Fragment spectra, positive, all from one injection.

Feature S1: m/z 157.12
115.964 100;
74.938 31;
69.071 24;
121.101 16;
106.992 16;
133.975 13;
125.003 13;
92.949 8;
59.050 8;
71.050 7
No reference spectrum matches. No confident formula. Observed at 6.3 min.

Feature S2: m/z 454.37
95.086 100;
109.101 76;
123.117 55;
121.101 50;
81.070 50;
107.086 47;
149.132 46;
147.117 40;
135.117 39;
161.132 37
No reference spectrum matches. No confident formula. Low-mass fragments fit 161.132 C12H17+, 149.132 C11H17+, 123.117 C9H15+, 109.101 C8H13+, 107.086 C8H11+, 95.086 C7H11+, 81.070 C6H9+. Observed at 6.3 min.

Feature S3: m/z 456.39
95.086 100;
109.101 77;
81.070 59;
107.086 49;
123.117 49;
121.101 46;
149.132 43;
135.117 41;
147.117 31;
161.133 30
Tentative composition C31H51O2+. The selected precursor is its M+1 isotope peak. Observed at 6.4 min.

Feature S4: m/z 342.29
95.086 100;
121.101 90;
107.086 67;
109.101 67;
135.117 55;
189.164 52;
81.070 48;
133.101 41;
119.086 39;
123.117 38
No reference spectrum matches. No confident formula. Low-mass fragments fit 123.117 C9H15+, 119.086 C9H11+, 109.101 C8H13+, 107.086 C8H11+, 95.086 C7H11+, 81.070 C6H9+. Observed at 6.5 min.

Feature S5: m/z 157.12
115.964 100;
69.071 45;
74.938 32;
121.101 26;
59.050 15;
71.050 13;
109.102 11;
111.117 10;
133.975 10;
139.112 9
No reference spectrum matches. No confident formula. Observed at 6.8 min.

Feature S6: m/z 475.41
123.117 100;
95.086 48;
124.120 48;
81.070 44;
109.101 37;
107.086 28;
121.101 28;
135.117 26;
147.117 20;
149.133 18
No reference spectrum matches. No confident formula. Low-mass fragments fit 149.133 C11H17+, 123.117 C9H15+, 109.101 C8H13+, 107.086 C8H11+, 95.086 C7H11+, 81.070 C6H9+. Observed at 7.0 min.

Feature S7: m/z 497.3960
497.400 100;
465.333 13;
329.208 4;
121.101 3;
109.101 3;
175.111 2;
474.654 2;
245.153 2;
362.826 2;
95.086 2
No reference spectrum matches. No confident formula. Low-mass fragments fit 109.101 C8H13+. Observed at 7.0 min.

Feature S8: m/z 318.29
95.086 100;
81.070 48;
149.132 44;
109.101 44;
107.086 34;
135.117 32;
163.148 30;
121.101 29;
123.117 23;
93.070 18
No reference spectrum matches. No confident formula. Low-mass fragments fit 163.148 C12H19+, 149.132 C11H17+, 123.117 C9H15+, 109.101 C8H13+, 107.086 C8H11+, 95.086 C7H11+, 93.070 C7H9+, 81.070 C6H9+. Observed at 7.0 min.

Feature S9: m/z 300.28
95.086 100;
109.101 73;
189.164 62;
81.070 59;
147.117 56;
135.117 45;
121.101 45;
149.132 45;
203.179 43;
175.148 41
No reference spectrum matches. No confident formula. Low-mass fragments fit 95.086 C7H11+, 81.070 C6H9+. Observed at 7.0 min.

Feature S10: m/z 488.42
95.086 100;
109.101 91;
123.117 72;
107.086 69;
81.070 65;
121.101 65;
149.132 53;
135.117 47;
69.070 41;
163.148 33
Tentative composition C32H55O3+. The selected precursor is its M+1 isotope peak. Observed at 7.1 min.

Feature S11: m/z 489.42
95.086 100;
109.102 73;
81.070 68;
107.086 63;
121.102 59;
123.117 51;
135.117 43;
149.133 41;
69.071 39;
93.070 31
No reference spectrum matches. No confident formula. Low-mass fragments fit 149.133 C11H17+, 123.117 C9H15+, 109.102 C8H13+, 107.086 C8H11+, 95.086 C7H11+, 93.070 C7H9+, 81.070 C6H9+, 69.071 C5H9+. Observed at 7.1 min.

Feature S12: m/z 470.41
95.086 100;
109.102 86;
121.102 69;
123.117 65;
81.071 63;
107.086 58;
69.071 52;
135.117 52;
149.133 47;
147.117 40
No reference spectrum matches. No confident formula. Low-mass fragments fit 149.133 C11H17+, 123.117 C9H15+, 109.102 C8H13+, 107.086 C8H11+, 95.086 C7H11+, 81.071 C6H9+, 69.071 C5H9+. Observed at 7.1 min.

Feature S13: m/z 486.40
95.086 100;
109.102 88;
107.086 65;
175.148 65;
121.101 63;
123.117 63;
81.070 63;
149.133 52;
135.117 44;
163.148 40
Tentative composition C32H53O3+. The selected precursor is its M+1 isotope peak. Observed at 7.2 min.

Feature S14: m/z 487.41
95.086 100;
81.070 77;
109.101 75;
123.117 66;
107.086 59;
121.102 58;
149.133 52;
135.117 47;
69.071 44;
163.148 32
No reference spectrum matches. No confident formula. Low-mass fragments fit 163.148 C12H19+, 149.133 C11H17+, 123.117 C9H15+, 109.101 C8H13+, 107.086 C8H11+, 95.086 C7H11+, 81.070 C6H9+, 69.071 C5H9+. Observed at 7.2 min.

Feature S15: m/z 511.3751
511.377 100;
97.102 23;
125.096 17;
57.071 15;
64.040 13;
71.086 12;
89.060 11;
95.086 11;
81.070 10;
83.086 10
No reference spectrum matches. No confident formula. Low-mass fragments fit 125.096 C8H13O+, 97.102 C7H13+, 95.086 C7H11+, 89.060 C4H9O2+, 83.086 C6H11+, 81.070 C6H9+, 71.086 C5H11+, 57.071 C4H9+. Observed at 7.2 min.

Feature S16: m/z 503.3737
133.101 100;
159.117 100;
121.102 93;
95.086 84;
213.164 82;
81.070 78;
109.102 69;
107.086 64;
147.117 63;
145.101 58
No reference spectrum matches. No confident formula. Low-mass fragments fit 159.117 C12H15+, 145.101 C11H13+, 109.102 C8H13+, 107.086 C8H11+, 95.086 C7H11+, 81.070 C6H9+. Observed at 7.3 min.

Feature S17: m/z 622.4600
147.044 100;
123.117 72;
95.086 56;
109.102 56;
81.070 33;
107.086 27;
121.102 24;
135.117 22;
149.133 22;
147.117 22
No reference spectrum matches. No confident formula. Low-mass fragments fit 149.133 C11H17+, 123.117 C9H15+, 109.102 C8H13+, 107.086 C8H11+, 95.086 C7H11+, 81.070 C6H9+. Observed at 7.3 min.

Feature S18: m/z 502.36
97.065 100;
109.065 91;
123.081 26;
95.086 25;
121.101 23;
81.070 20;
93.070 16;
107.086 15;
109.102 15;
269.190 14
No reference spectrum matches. No confident formula. Low-mass fragments fit 123.081 C8H11O+, 109.102 C8H13+, 109.065 C7H9O+, 107.086 C8H11+, 97.065 C6H9O+, 95.086 C7H11+, 93.070 C7H9+, 81.070 C6H9+. Observed at 7.4 min.

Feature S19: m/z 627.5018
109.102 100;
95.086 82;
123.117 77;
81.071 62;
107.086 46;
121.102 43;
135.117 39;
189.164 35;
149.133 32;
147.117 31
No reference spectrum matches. No confident formula. Low-mass fragments fit 149.133 C11H17+, 123.117 C9H15+, 109.102 C8H13+, 107.086 C8H11+, 95.086 C7H11+, 81.071 C6H9+. Observed at 7.6 min.

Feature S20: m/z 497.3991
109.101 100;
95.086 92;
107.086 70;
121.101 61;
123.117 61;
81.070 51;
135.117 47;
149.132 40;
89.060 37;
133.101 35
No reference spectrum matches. No confident formula. Low-mass fragments fit 149.132 C11H17+, 123.117 C9H15+, 109.101 C8H13+, 107.086 C8H11+, 95.086 C7H11+, 89.060 C4H9O2+, 81.070 C6H9+. Observed at 7.6 min.

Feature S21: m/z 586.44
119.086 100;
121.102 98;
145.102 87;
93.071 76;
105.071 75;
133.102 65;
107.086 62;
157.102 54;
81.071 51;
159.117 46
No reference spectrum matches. No confident formula. Low-mass fragments fit 159.117 C12H15+, 157.102 C12H13+, 145.102 C11H13+, 119.086 C9H11+, 107.086 C8H11+, 105.071 C8H9+, 93.071 C7H9+. Observed at 8.0 min.

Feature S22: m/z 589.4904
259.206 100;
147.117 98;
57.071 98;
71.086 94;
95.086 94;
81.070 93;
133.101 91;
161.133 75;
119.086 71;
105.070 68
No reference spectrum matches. No confident formula. Low-mass fragments fit 161.133 C12H17+, 119.086 C9H11+, 105.070 C8H9+, 95.086 C7H11+, 81.070 C6H9+, 71.086 C5H11+. Observed at 8.2 min.

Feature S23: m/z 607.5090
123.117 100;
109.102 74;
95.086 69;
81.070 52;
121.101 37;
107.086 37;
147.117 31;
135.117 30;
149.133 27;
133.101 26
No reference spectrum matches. No confident formula. Low-mass fragments fit 149.133 C11H17+, 123.117 C9H15+, 109.102 C8H13+, 107.086 C8H11+, 95.086 C7H11+, 81.070 C6H9+. Observed at 8.9 min.

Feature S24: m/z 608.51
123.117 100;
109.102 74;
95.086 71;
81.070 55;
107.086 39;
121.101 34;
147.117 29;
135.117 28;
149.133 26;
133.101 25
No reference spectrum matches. No confident formula. Low-mass fragments fit 149.133 C11H17+, 123.117 C9H15+, 109.102 C8H13+, 107.086 C8H11+, 95.086 C7H11+, 81.070 C6H9+. Observed at 8.9 min.

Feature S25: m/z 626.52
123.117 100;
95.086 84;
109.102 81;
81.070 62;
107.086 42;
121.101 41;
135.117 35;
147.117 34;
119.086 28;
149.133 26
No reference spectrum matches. No confident formula. Low-mass fragments fit 149.133 C11H17+, 123.117 C9H15+, 119.086 C9H11+, 109.102 C8H13+, 107.086 C8H11+, 95.086 C7H11+, 81.070 C6H9+. Observed at 8.9 min.

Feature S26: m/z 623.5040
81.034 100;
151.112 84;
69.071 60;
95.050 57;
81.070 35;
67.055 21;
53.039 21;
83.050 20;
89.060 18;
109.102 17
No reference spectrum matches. No confident formula. Low-mass fragments fit 151.112 C10H15O+, 109.102 C8H13+, 95.050 C6H7O+, 89.060 C4H9O2+, 83.050 C5H7O+, 81.070 C6H9+, 81.034 C5H5O+, 69.071 C5H9+, 67.055 C5H7+. Observed at 8.9 min.

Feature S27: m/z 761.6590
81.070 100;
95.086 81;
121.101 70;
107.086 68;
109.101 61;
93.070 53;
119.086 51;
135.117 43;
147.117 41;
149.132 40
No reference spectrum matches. No confident formula. Low-mass fragments fit 149.132 C11H17+, 119.086 C9H11+, 109.101 C8H13+, 107.086 C8H11+, 95.086 C7H11+, 93.070 C7H9+, 81.070 C6H9+. Observed at 9.2 min.

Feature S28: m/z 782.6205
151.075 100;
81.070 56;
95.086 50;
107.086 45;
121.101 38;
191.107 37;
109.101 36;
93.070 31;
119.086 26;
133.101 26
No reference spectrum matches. No confident formula. Low-mass fragments fit 119.086 C9H11+, 109.101 C8H13+, 107.086 C8H11+, 95.086 C7H11+, 93.070 C7H9+, 81.070 C6H9+. Observed at 9.8 min.

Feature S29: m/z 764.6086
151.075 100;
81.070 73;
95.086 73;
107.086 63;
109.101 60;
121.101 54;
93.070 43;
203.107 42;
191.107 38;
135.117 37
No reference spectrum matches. No confident formula. Low-mass fragments fit 109.101 C8H13+, 107.086 C8H11+, 95.086 C7H11+, 93.070 C7H9+, 81.070 C6H9+. Observed at 9.8 min.

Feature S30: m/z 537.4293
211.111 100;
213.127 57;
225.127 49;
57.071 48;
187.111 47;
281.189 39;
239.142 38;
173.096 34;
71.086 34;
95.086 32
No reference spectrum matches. No confident formula. Low-mass fragments fit 95.086 C7H11+, 71.086 C5H11+, 57.071 C4H9+. Observed at 10.1 min.

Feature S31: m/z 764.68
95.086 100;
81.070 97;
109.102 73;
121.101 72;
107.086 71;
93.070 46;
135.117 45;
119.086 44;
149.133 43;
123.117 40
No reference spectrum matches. No confident formula. Low-mass fragments fit 149.133 C11H17+, 123.117 C9H15+, 119.086 C9H11+, 109.102 C8H13+, 107.086 C8H11+, 95.086 C7H11+, 93.070 C7H9+, 81.070 C6H9+. Observed at 10.5 min.

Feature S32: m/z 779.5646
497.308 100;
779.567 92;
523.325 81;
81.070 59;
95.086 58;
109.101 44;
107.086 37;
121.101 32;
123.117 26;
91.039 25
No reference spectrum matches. No confident formula. Low-mass fragments fit 123.117 C9H15+, 109.101 C8H13+, 107.086 C8H11+, 95.086 C7H11+, 91.039 C3H7O3+, 81.070 C6H9+. Observed at 10.6 min.

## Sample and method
Species: Euphorbiaceae
Mass spectrometer: Q-Exactive Plus
Preparation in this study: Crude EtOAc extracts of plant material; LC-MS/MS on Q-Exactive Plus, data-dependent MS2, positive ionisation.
Method: Q-Exactive Plus, ddMS2, positive mode
Setting: New Caledonia
Material: plant crude extract
Extract: ethyl acetate
Data set: New Caledonian Euphorbiaceae part2
Accession: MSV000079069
